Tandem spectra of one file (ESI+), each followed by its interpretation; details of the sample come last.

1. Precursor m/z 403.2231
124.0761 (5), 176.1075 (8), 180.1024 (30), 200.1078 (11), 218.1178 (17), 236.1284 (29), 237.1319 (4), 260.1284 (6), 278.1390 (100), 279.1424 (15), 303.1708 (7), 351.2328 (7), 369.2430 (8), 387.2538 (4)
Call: C22H31N2O5+; most likely C22H30N2O5 as [M+H]+. No structure assigned. Another ion of the same compound would help confirm this. RT 3.4 min.
Fragment ions: m/z 124.0761 C7H10NO+; m/z 176.1075 C11H14NO+; m/z 180.1024 C10H14NO2+; m/z 200.1078 C13H14NO+; m/z 218.1178 C13H16NO2+; m/z 236.1284 C13H18NO3+; m/z 260.1284 C15H18NO3+; m/z 278.1390 C15H20NO4+; m/z 303.1708 C17H23N2O3+

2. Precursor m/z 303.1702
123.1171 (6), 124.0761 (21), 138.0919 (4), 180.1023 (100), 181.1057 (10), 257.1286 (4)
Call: Ion formula probably C17H23N2O3+. RT 3.1 min.
Fragment ions: m/z 123.1171 C9H15+; m/z 124.0761 C7H10NO+; m/z 138.0919 C8H12NO+; m/z 180.1023 C10H14NO2+

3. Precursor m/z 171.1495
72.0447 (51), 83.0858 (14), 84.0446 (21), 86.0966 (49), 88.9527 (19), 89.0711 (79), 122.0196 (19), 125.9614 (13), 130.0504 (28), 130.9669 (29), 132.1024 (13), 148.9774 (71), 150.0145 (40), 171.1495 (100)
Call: Ion formula C9H19N2O+; adduct and structure open. This scan alone may not settle the call. RT 3.4 min.

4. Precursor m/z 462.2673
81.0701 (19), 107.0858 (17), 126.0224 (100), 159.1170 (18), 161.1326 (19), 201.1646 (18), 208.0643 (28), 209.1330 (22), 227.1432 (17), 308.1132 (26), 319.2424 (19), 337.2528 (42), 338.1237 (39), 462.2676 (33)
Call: Ion formula probably C26H40NO4S+. May be an in-source fragment. RT 3.3 min.
Fragment ions: m/z 81.0701 C6H9+; m/z 107.0858 C8H11+; m/z 126.0224 C2H8NO3S+; m/z 159.1170 C12H15+; m/z 161.1326 C12H17+; m/z 201.1646 C15H21+; m/z 208.0643 C7H14NO4S+; m/z 209.1330 C16H17+; m/z 227.1432 C16H19O+; m/z 319.2424 C24H31+; m/z 337.2528 C24H33O+; m/z 462.2676 C26H40NO4S+ (precursor)

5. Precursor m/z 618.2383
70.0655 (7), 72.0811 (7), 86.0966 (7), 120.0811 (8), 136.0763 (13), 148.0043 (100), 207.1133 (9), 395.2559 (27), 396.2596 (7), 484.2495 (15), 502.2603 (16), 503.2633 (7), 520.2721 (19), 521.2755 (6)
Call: Tentatively 3-Sulfocholyltaurine, CC(CCC(=O)NCCS(=O)(=O)O)C1CCC2C3C(O)CC4CC(OS(=O)(=O)O)CCC4(C)C3CC(O)C12C or a related isomer (C26H45NO10S2, [M+Na]+). Class: Steroids and steroid derivatives. RT 3.3 min.
Fragment ions: m/z 70.0655 C4H8N+; m/z 72.0811 C4H10N+; m/z 86.0966 C5H12N+; m/z 120.0811 C8H10N+; m/z 136.0763 C8H10NO+; m/z 148.0043 C2H7NNaO3S+; m/z 502.2603 C25H42O8S+•; m/z 520.2721 C26H43NNaO6S+ (H2O4S lost)
Possible structures for C26H45NO10S2 [M+Na]+ (probability): 3-Sulfocholyltaurine, CC(CCC(=O)NCCS(=O)(=O)O)C1CCC2C3C(O)CC4CC(OS(=O)(=O)O)CCC4(C)C3CC(O)C12C 14%; CC(CCC(=O)NCCS(=O)(=O)O)C1CCC2C3C(OS(=O)(=O)O)CC4CC(O)CCC4(C)C3CC(O)C12C 4%; something else 82%

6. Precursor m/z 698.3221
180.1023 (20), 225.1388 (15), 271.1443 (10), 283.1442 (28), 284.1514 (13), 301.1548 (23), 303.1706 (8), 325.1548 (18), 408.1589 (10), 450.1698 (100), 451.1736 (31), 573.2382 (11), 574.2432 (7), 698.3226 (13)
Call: C35H48N5O8S+; most likely C35H47N5O8S as [M+H]+. No structure assigned. Class: Tetrapyrroles and derivatives. RT 3.1 min.
Fragment ions: m/z 180.1023 C10H14NO2+; m/z 284.1514 C15H18N5O+; m/z 303.1706 C17H23N2O3+; m/z 408.1589 C19H26N3O5S+; m/z 450.1698 C21H28N3O6S+; m/z 573.2382 C28H37N4O7S+; m/z 574.2432 C33H36NO8+; m/z 698.3226 C35H48N5O8S+ (precursor)

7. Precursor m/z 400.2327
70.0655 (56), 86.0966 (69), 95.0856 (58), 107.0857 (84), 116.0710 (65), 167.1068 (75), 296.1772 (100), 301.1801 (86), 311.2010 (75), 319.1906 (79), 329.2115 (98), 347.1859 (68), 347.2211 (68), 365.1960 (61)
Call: Ion formula C20H34NO7+; adduct and structure open. RT 3.1 min.
Fragment ions: m/z 95.0856 C7H11+; m/z 107.0857 C8H11+; m/z 167.1068 C10H15O2+; m/z 301.1801 C19H25O3+ (CH9NO4 lost); m/z 319.1906 C19H27O4+ (CH7NO3 lost); m/z 347.1859 C20H27O5+ (2 H2O + NH3 lost); m/z 365.1960 C20H29O6+ (H2O + NH3 lost)

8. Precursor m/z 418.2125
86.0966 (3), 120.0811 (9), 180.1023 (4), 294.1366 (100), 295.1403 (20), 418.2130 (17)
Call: Small ions: 120.0811 C8H10N+. Formula candidates: C25H28N3O3+, score 0.42. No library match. RT 3.1 min.

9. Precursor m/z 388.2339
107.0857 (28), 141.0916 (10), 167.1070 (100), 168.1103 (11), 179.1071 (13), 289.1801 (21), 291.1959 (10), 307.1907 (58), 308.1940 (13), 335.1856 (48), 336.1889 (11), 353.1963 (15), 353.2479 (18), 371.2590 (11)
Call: C19H34NO7+; most likely C19H30O7 as [M+NH4]+. No structure assigned. RT 3.2 min.
Fragment ions: m/z 107.0857 C8H11+; m/z 141.0916 C8H13O2+; m/z 167.1070 C10H15O2+; m/z 179.1071 C11H15O2+; m/z 289.1801 C18H25O3+ (CH9NO4 lost); m/z 291.1959 C18H27O3+ (CH7NO4 lost); m/z 307.1907 C18H27O4+ (CH7NO3 lost); m/z 335.1856 C19H27O5+ (2 H2O + NH3 lost); m/z 353.1963 C19H29O6+ (H2O + NH3 lost)

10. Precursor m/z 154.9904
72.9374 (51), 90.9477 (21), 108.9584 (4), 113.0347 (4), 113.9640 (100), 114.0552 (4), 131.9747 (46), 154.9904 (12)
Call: Reads as inorganic or metal-containing ion. RT 3.3 min.

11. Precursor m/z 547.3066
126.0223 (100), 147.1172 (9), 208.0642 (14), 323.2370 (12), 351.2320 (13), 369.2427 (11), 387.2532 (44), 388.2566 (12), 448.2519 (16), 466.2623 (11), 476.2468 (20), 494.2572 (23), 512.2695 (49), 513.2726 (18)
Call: Neutral losses: H2O + NH3 to 512.2695. Small ions: 147.1172 C11H15+. Formula candidates: C26H47N2O8S+, score 0.08. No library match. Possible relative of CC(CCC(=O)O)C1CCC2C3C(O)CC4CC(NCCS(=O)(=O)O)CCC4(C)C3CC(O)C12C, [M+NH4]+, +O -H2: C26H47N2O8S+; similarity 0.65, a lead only. RT 3.3 min.

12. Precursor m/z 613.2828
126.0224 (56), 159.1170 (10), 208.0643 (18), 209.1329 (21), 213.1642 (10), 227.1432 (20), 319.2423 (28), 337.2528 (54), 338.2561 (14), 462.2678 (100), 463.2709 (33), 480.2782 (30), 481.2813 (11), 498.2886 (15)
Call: Ion formula C26H49N2O10S2+; adduct and structure open. RT 3.3 min.
Fragment ions: m/z 126.0224 C2H8NO3S+; m/z 159.1170 C12H15+; m/z 208.0643 C7H14NO4S+; m/z 213.1642 C16H21+; m/z 227.1432 C16H19O+

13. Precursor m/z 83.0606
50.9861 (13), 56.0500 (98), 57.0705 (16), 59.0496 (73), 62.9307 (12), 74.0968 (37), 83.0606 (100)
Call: Tentatively Fomepizole, Cc1cn[nH]c1 (C4H6N2, [M+H]+). RT 3.2 min.

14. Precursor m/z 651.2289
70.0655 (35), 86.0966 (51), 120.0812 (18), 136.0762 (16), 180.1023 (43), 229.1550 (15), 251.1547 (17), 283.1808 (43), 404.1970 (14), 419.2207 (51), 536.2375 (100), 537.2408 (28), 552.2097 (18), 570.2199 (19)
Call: Small ions: 136.0762 C8H10NO+, 120.0812 C8H10N+, 86.0966 C5H12N+, 70.0655 C4H8N+. Formula: undetermined. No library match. RT 3.1 min.

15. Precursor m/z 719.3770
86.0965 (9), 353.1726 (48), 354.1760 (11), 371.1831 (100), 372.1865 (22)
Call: Ion formula probably C40H56NaO10+. Class: Prenol lipids. RT 3.4 min.
Fragment ions: m/z 353.1726 C20H26NaO4+; m/z 371.1831 C20H28NaO5+

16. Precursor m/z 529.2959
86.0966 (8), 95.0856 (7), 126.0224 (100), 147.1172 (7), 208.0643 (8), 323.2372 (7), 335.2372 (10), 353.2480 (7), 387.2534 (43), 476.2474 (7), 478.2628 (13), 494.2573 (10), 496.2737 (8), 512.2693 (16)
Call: Ion formula probably C26H45N2O7S+. Another ion of the same compound would help confirm this. RT 3.3 min.
Fragment ions: m/z 86.0966 C5H12N+; m/z 95.0856 C7H11+; m/z 126.0224 C2H8NO3S+; m/z 147.1172 C11H15+; m/z 208.0643 C7H14NO4S+; m/z 387.2534 C24H35O4+; m/z 476.2474 C26H38NO5S+ (2 H2O + NH3 lost); m/z 494.2573 C26H40NO6S+ (H2O + NH3 lost); m/z 512.2693 C26H42NO7S+ (NH3 lost)

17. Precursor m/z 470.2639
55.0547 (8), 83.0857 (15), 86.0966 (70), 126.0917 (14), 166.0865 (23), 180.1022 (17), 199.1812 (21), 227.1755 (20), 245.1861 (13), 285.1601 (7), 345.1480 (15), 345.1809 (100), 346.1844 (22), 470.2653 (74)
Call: Small ions: 126.0917 C7H12NO+, 86.0966 C5H12N+, 83.0857 C6H11+, 55.0547 C4H7+. Formula: undetermined. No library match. RT 3.1 min.

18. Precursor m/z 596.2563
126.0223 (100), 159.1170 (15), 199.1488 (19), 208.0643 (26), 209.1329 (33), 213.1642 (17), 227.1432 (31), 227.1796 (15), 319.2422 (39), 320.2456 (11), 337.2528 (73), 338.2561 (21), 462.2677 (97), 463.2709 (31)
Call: Tentatively 3-Sulfocholyltaurine, CC(CCC(=O)NCCS(=O)(=O)O)C1CCC2C3C(O)CC4CC(OS(=O)(=O)O)CCC4(C)C3CC(O)C12C or a related isomer (C26H45NO10S2, [M+H]+). Class: Steroids and steroid derivatives. RT 3.1 min.
Fragment ions: m/z 126.0223 C2H8NO3S+; m/z 159.1170 C12H15+; m/z 199.1488 C15H19+; m/z 208.0643 C7H14NO4S+; m/z 209.1329 C16H17+; m/z 213.1642 C16H21+; m/z 227.1432 C16H19O+; m/z 227.1796 C17H23+; m/z 319.2422 C24H31+; m/z 337.2528 C24H33O+
Possible structures for C26H45NO10S2 [M+H]+ (probability): 3-Sulfocholyltaurine, CC(CCC(=O)NCCS(=O)(=O)O)C1CCC2C3C(O)CC4CC(OS(=O)(=O)O)CCC4(C)C3CC(O)C12C 40%; CC(CCC(=O)NCCS(=O)(=O)O)C1CCC2C3C(OS(=O)(=O)O)CC4CC(O)CCC4(C)C3CC(O)C12C 13%; CC(CCC(=O)NCCS(=O)(=O)O)C1CCC2C3C(OS(=O)(=O)O)C(O)C4CC(O)CCC4(C)C3CCC12C 6%; something else 41%

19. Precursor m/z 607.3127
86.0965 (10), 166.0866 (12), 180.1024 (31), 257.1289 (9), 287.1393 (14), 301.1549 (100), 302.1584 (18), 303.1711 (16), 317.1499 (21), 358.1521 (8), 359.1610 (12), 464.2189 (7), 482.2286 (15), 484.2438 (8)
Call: C33H43N4O7+; most likely C33H42N4O7 as [M+H]+. No structure assigned. Class: Tetrapyrroles and derivatives. RT 3.3 min.
Fragment ions: m/z 86.0965 C5H12N+; m/z 166.0866 C9H12NO2+; m/z 180.1024 C10H14NO2+; m/z 257.1289 C15H17N2O2+; m/z 287.1393 C16H19N2O3+; m/z 301.1549 C17H21N2O3+; m/z 303.1711 C17H23N2O3+; m/z 317.1499 C17H21N2O4+; m/z 359.1610 C19H23N2O5+; m/z 464.2189 C26H30N3O5+; m/z 482.2286 C26H32N3O6+; m/z 484.2438 C26H34N3O6+

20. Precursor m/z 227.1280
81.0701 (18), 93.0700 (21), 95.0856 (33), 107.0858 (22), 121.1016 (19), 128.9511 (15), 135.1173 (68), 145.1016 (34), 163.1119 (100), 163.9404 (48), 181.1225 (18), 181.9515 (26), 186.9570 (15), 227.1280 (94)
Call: C12H19O4+; most likely C12H18O4 as [M+H]+. No structure assigned. RT 3.3 min.
Fragment ions: m/z 81.0701 C6H9+; m/z 93.0700 C7H9+; m/z 95.0856 C7H11+; m/z 107.0858 C8H11+; m/z 121.1016 C9H13+; m/z 135.1173 C10H15+ (C2H4O4 lost); m/z 145.1016 C11H13+ (CH6O4 lost); m/z 163.1119 C11H15O+ (CH2O2 + H2O lost); m/z 181.1225 C11H17O2+ (CH2O2 lost); m/z 227.1280 C12H19O4+ (precursor)

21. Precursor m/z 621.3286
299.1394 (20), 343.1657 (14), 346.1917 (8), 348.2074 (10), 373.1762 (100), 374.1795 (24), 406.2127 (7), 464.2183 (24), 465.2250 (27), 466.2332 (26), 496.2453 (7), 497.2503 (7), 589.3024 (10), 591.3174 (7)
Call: Ion formula probably C34H45N4O7+. RT 3.2 min.
Fragment ions: m/z 299.1394 C17H19N2O3+; m/z 343.1657 C19H23N2O4+; m/z 346.1917 C22H24N3O+; m/z 348.2074 C22H26N3O+; m/z 373.1762 C20H25N2O5+; m/z 406.2127 C24H28N3O3+; m/z 464.2183 C26H30N3O5+; m/z 466.2332 C26H32N3O5+; m/z 496.2453 C27H34N3O6+; m/z 589.3024 C33H41N4O6+ (CH4O lost); m/z 591.3174 C33H43N4O6+ (CH2O lost)

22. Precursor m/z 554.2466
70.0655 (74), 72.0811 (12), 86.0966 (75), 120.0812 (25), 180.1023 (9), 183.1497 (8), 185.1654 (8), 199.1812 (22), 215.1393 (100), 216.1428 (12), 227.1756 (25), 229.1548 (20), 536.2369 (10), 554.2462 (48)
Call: Neutral losses: H2O to 536.2369. Small ions: 120.0812 C8H10N+, 86.0966 C5H12N+, 72.0811 C4H10N+, 70.0655 C4H8N+. Formula: undetermined. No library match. RT 3.1 min.

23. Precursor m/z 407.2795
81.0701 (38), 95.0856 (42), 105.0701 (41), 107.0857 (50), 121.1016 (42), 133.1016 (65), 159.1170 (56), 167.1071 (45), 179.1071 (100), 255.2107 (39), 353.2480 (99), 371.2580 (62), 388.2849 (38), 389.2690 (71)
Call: Neutral losses: H2O to 389.2690, 2 H2O to 371.2580, 3 H2O to 353.2480. Small ions: 159.1170 C12H15+, 133.1016 C10H13+, 121.1016 C9H13+, 107.0857 C8H11+, 105.0701 C8H9+, 95.0856 C7H11+, 81.0701 C6H9+. Formula: undetermined. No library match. RT 3.2 min.

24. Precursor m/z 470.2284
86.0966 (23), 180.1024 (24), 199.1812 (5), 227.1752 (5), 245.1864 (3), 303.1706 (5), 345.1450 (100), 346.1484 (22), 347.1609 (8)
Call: Small ions: 86.0966 C5H12N+. Formula candidates: C25H32N3O6+, score 0.20. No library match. RT 3.2 min.

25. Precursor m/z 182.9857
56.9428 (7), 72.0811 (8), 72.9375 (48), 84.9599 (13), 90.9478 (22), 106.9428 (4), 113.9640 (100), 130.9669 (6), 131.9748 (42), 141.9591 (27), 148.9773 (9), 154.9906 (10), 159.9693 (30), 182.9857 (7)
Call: Reads as inorganic or metal-containing ion. RT 3.4 min.

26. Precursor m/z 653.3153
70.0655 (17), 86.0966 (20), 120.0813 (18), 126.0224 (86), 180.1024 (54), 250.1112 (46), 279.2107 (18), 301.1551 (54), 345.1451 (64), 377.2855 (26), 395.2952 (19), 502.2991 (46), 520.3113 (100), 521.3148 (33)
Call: Small ions: 120.0813 C8H10N+, 86.0966 C5H12N+, 70.0655 C4H8N+. Formula: undetermined. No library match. RT 3.4 min.

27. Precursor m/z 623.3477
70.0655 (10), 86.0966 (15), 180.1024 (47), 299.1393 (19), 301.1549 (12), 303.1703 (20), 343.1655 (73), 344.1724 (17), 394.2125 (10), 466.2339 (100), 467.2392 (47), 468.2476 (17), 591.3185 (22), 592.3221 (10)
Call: Ion formula probably C34H47N4O7+. RT 3.1 min.
Fragment ions: m/z 70.0655 C4H8N+; m/z 86.0966 C5H12N+; m/z 180.1024 C10H14NO2+; m/z 299.1393 C17H19N2O3+; m/z 301.1549 C17H21N2O3+; m/z 303.1703 C17H23N2O3+; m/z 343.1655 C19H23N2O4+; m/z 344.1724 C16H26NO7+; m/z 394.2125 C23H28N3O3+; m/z 466.2339 C26H32N3O5+; m/z 591.3185 C33H43N4O6+ (CH4O lost)

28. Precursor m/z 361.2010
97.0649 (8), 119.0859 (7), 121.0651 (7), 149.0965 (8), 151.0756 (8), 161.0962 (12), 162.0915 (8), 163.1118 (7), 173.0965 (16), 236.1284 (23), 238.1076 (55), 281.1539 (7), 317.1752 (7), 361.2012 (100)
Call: Ion formula C21H29O5+; adduct and structure open. RT 3.3 min.
Fragment ions: m/z 97.0649 C6H9O+; m/z 119.0859 C9H11+; m/z 121.0651 C8H9O+; m/z 149.0965 C10H13O+; m/z 151.0756 C9H11O2+; m/z 161.0962 C11H13O+; m/z 163.1118 C11H15O+; m/z 173.0965 C12H13O+; m/z 281.1539 C19H21O2+ (C2H8O3 lost); m/z 317.1752 C19H25O4+ (C2H4O lost); m/z 361.2012 C21H29O5+ (precursor)
Possible structures for C21H28O5 [M+H]+ (probability): CC12OCC3OC4=C5CC=C6CC(O)C(O)CC6(C)C5CCC4(CO1)C32 8%; CC1OC2C(=O)C3C(CC=C4CC(O)C(O)CC43C)C3C(=O)CC1C23C 5%; something else 87%

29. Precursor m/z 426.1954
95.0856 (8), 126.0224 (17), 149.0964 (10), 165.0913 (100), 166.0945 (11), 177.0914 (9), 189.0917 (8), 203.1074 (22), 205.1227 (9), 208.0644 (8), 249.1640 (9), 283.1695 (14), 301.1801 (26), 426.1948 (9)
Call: C21H32NO6S+; most likely C21H31NO6S as [M+H]+. No structure assigned. RT 3.3 min.
Fragment ions: m/z 95.0856 C7H11+; m/z 126.0224 C2H8NO3S+; m/z 149.0964 C10H13O+; m/z 165.0913 C10H13O2+; m/z 177.0914 C11H13O2+; m/z 189.0917 C12H13O2+; m/z 203.1074 C13H15O2+; m/z 205.1227 C13H17O2+; m/z 208.0644 C7H14NO4S+; m/z 249.1640 C19H21+; m/z 283.1695 C19H23O2+; m/z 301.1801 C19H25O3+; m/z 426.1948 C21H32NO6S+ (precursor)

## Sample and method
Species: Mus musculus
Acquired on: Q-Exactive
Material: feces
Data set: assorted dataset
